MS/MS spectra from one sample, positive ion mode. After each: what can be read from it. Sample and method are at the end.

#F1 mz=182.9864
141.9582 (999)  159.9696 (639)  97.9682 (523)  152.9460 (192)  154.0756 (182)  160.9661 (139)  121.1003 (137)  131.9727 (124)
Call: Likely iron adduct ion: FeC5H7N2O2+. Confidence 0.70. Elutes at 157 s.

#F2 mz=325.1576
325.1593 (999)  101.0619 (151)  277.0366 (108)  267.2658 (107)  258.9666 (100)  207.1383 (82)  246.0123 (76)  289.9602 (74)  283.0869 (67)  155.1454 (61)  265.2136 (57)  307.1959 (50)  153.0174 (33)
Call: Tentative composition C11H22N6NaO4+. This ion alone may not settle the call. Elutes at 167 s.

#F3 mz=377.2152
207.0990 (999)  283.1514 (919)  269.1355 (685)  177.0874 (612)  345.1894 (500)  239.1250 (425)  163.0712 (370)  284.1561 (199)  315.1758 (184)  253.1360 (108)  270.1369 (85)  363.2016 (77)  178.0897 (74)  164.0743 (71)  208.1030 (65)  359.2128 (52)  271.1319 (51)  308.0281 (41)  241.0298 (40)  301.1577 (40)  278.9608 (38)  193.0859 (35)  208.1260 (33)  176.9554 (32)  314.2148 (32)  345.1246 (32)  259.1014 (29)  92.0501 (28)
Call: [M+H]+ of C14H28N6O6, probably COCN(CO)c1nc(N(COC)COC)nc(N(COC)COC)n1. Likely class: Organonitrogen compounds. Confidence 0.78. Elutes at 209 s.
Annotated peaks: 345.1894 = C13H25N6O5+ (loss of CH4O); 315.1758 = C12H23N6O4+ (loss of C2H6O2); 283.1514 = C11H19N6O3+ (loss of C3H10O3); 269.1355 = C12H19N3O4+•; 239.1250 = C8H19N2O6+; 207.0990 = C8H11N6O+; 163.0712 = C5H11N2O4+
Ranked candidates for C14H28N6O6 [M+H]+: COCN(CO)c1nc(N(COC)COC)nc(N(COC)COC)n1 (78%); COCN(COC)c1nc(N(COC)COC)nc(N(COC)OC)n1 (5%); none of these (17%)

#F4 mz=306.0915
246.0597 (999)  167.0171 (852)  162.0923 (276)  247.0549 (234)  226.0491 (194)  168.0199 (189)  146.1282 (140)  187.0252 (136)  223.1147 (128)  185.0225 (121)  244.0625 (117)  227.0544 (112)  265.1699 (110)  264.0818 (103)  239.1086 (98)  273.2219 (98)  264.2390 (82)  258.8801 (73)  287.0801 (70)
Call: Precursor loses C2H2O to 264.0818. Tentative formulas, best first: C14H16N3O3S+ 0.80. If right, neutral C14H15N3O3S, [M+H]+. Assuming C14H16N3O3S+: fragments: 247.0549 C12H11N2O2S+, 246.0597 C13H12NO2S+, 226.0491 C13H8NO3+, 167.0171 C8H7O2S+, 162.0923 C10H12NO+. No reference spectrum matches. Elutes at 214 s.

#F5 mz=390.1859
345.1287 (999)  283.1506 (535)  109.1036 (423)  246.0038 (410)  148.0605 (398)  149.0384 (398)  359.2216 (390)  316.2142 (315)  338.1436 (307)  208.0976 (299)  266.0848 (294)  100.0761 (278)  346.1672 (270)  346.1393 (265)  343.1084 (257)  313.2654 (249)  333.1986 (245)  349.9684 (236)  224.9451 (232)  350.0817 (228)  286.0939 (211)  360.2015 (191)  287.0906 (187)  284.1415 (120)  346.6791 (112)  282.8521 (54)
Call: Precursor loses C2H7N to 345.1287. Fragments with one fitting formula: 100.0761 C5H10NO+. No confident formula. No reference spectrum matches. Elutes at 217 s.

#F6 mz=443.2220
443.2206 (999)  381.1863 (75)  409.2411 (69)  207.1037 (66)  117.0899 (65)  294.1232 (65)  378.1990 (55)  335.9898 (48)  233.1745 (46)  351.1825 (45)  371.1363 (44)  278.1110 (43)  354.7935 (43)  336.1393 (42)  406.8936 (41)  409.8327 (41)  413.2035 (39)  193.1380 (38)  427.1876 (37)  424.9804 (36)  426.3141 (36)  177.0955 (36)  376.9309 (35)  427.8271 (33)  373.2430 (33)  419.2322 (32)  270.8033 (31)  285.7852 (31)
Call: Tentative composition C16H32N6NaO7+. A better scan would help confirm this. Elutes at 245 s.

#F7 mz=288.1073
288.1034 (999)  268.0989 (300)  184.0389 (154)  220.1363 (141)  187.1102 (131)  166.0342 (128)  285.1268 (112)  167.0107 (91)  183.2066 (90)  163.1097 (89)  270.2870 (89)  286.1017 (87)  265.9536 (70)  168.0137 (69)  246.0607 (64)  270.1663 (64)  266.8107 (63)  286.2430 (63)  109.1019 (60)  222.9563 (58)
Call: Precursor loses C3H6 to 246.0607. Fragments with one fitting formula: 109.1019 C8H13+. No confident formula. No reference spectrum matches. Elutes at 271 s.

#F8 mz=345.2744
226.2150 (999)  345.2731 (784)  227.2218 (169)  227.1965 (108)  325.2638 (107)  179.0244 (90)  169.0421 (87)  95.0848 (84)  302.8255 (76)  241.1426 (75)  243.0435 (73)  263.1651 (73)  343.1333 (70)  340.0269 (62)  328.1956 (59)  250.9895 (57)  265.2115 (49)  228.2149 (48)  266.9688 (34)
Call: Fragments with one fitting formula: 95.0848 C7H11+. Tentative formulas, best first: C18H37N2O4+ 0.16. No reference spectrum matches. Elutes at 277 s.

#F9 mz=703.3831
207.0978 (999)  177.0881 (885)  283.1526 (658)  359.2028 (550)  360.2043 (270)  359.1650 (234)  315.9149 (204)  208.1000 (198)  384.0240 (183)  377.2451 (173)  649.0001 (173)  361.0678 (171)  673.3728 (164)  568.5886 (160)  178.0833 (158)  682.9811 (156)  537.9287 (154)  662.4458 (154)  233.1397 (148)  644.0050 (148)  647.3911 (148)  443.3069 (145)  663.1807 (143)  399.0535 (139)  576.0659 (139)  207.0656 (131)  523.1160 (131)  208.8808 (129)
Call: Precursor loses CH2O to 673.3728. Tentative formulas, best first: C40H56NaO9+ 0.10. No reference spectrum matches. Elutes at 316 s.

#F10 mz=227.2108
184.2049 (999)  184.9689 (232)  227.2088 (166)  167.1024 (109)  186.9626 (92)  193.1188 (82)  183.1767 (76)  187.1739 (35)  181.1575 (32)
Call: Precursor loses HNCO to 184.2049. Tentative formulas, best first: C13H27N2O+ 0.17. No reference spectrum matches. Elutes at 318 s.

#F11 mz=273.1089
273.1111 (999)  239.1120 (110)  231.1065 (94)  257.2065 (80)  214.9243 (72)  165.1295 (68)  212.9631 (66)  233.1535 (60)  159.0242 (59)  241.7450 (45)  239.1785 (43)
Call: Composition C14H18NaO4+; not identified further. This ion alone may not settle the call. Elutes at 328 s.

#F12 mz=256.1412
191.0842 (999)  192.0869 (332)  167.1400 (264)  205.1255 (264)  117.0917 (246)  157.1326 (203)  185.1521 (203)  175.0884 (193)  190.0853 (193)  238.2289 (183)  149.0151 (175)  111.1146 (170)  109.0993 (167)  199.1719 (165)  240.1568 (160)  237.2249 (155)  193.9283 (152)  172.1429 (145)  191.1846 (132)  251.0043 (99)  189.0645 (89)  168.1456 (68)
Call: Tentative composition C17H19O2+. What was isolated is the M+1 isotope of that ion. Elutes at 345 s.

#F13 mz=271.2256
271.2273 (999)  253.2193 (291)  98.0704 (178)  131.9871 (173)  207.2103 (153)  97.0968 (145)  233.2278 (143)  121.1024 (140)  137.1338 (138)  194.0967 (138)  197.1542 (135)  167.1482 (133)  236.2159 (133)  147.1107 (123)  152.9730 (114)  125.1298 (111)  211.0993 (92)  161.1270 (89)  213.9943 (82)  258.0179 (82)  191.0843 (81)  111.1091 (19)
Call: Tentative composition C16H31O3+. A better scan would help confirm this. Elutes at 354 s.

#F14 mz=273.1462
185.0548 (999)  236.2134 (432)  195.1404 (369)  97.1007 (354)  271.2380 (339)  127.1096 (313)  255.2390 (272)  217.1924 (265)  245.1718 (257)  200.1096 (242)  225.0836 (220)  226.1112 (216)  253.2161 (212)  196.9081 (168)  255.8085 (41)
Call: Tentative composition C15H22NaO3+. This ion alone may not settle the call. Some main peaks are unassigned, so the spectrum may be mixed. Elutes at 359 s.

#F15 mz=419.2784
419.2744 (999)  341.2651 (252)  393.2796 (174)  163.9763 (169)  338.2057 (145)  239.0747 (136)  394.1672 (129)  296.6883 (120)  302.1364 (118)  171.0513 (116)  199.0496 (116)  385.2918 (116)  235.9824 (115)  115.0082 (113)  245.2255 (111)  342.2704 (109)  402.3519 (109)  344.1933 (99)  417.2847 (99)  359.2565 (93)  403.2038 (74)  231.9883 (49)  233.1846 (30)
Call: Precursor loses H2S to 385.2918, C2H4O2 to 359.2565. No confident formula. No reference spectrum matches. Elutes at 387 s.

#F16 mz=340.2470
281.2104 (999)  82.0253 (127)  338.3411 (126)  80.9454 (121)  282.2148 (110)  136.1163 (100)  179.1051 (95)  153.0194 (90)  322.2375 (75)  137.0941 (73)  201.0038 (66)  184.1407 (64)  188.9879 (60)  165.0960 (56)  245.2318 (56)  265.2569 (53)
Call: Tentative composition C19H34NO4+. A better scan would help confirm this. Confidence 0.74. Elutes at 401 s.
Annotated peaks: 322.2375 = C19H32NO3+ (loss of H2O); 281.2104 = C17H29O3+ (loss of C2H5NO)

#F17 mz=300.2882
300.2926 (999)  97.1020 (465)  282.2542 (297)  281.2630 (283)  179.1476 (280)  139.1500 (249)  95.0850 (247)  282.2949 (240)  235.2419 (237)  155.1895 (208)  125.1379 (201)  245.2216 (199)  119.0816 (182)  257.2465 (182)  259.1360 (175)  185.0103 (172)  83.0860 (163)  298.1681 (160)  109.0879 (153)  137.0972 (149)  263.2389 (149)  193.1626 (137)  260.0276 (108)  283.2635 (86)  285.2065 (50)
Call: Fragments with one fitting formula: 97.1020 C7H13+, 95.0850 C7H11+, 83.0860 C6H11+. No confident formula. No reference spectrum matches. Elutes at 407 s.

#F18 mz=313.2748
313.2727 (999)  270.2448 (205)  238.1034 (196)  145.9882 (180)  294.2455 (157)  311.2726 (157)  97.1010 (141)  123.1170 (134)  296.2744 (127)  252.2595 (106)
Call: Tentative composition C19H37O3+. A better scan would help confirm this. Elutes at 430 s.

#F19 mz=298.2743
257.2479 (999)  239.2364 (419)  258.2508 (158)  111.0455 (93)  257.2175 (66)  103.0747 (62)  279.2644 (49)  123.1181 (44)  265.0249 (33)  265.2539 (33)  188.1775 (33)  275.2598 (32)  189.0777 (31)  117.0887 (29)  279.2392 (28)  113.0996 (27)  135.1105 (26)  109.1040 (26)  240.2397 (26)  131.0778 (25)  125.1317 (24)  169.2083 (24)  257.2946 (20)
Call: Composition C18H36NO2+; not identified further. A better scan would help confirm this. Confidence 0.96. Elutes at 455 s.
Annotated peaks: 257.2479 = C16H33O2+ (loss of C2H3N); 239.2364 = C16H31O+ (loss of C2H5NO); 103.0747 = C5H11O2+

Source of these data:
Organism: Homo sapiens
MS platform: maXis
Sample: dentition stage: Mixed; extract: methanol-water (4:1); clinical group: healthy, caries free; method: C18 reverse phase, ESI positive, maXis; material: saliva
Project: Children Saliva
